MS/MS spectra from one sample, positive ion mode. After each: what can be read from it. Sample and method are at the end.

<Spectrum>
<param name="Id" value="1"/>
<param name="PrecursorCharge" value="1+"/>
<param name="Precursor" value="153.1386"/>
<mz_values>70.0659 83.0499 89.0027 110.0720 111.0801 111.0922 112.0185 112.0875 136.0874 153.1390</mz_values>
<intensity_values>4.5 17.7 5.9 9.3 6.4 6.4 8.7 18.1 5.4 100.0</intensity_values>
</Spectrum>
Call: Tentative composition C9H17N2+. This scan alone may not settle the call. Eluted at 5.4 min.

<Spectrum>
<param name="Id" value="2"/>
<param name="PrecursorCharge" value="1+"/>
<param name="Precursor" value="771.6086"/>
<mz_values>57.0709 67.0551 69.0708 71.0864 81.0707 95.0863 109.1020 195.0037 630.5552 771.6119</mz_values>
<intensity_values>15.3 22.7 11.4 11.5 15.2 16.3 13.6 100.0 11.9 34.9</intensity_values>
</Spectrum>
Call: Tentative composition C46H84NaO7+. This ion alone may not settle the call. Eluted at 5.4 min.

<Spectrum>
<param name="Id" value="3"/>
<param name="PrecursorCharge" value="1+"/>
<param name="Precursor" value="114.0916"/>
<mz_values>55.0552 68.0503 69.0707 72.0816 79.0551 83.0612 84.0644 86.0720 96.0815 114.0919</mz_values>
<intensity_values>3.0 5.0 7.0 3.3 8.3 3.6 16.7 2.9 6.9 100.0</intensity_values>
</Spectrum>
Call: Ion formula C6H12NO+; adduct and structure open. Eluted at 5.4 min.
Peaks: 55.0552 = C4H7+ | 68.0503 = C4H6N+ | 69.0707 = C5H9+ | 72.0816 = C4H10N+ | 79.0551 = C6H7+ | 96.0815 = C6H10N+ | 114.0919 = C6H12NO+ (precursor)

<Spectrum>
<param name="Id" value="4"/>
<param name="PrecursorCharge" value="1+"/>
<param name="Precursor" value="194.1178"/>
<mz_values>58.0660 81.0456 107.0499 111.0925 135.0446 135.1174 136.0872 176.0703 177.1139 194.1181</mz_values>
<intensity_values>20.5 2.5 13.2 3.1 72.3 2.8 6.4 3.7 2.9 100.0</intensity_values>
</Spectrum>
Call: Likely formula C11H16NO2 ([M]+, ion C11H16NO2+). Eluted at 5.4 min.
Candidates for C11H16NO2 [M]+, with the chance of each: (4-carboxyphenyl)methyl-trimethylazanium, C[N+](C)(C)Cc1ccc(C(=O)O)cc1, p=0.57 | (3-carboxyphenyl)methyl-trimethylazanium, C[N+](C)(C)Cc1cccc(C(=O)O)c1, p=0.06 | not listed, p=0.37
Peaks: 58.0660 = C3H8N+ | 107.0499 = C7H7O+ | 135.0446 = C8H7O2+ | 194.1181 = C11H16NO2+ (precursor)

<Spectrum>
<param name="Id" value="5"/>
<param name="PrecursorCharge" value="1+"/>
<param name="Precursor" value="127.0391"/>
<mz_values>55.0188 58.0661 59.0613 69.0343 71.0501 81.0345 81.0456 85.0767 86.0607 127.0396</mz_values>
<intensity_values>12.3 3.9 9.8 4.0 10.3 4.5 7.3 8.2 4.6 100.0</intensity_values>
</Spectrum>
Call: Precursor loses CH2O2 to 81.0345. Small ions: 81.0456 C4H5N2+, 81.0345 C5H5O+, 71.0501 C4H7O+, 69.0343 C4H5O+, 55.0188 C3H3O+. No formula scored well. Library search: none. Eluted at 5.5 min.

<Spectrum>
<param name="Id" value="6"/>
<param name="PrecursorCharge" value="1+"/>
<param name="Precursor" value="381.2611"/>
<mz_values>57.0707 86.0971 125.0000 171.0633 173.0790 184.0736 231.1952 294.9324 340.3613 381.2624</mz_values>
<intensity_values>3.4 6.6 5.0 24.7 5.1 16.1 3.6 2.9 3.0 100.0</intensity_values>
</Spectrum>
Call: Small ions: 86.0971 C5H12N+, 57.0707 C4H9+. No formula scored well. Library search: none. Eluted at 5.5 min.

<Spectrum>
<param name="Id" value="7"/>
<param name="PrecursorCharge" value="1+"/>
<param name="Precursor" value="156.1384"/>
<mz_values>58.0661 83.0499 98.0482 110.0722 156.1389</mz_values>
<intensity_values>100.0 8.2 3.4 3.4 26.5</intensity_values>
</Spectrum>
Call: [M+H]+ of C9H17NO, probably Triacetonamine, CC1(C)CC(=O)CC(C)(C)N1. Eluted at 5.5 min.
Candidates for C9H17NO [M+H]+, with the chance of each: Triacetonamine, CC1(C)CC(=O)CC(C)(C)N1, p=0.86 | not listed, p=0.14
Peaks: 58.0661 = C3H8N+ | 83.0499 = C5H7O+ | 156.1389 = C9H18NO+ (precursor)

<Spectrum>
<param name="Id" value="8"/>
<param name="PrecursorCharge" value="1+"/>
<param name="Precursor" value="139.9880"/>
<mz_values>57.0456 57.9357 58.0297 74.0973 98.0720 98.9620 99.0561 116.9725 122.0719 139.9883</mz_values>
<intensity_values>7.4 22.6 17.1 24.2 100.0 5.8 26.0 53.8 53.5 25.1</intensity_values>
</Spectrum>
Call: No formula scored well. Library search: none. Eluted at 5.5 min.

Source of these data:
Source: Mus musculus
Mass spectrometer: Q Exactive Plus
Sample metadata: health: healthy; method: C8 reverse phase, positive polarity, ddMS2, Q Exactive Plus; extract: methanol-water then dichloromethane-methanol; treatment: uninfected control; latitude and longitude as deposited: 35.19 N, 97.44 W; material: plasma
Dataset: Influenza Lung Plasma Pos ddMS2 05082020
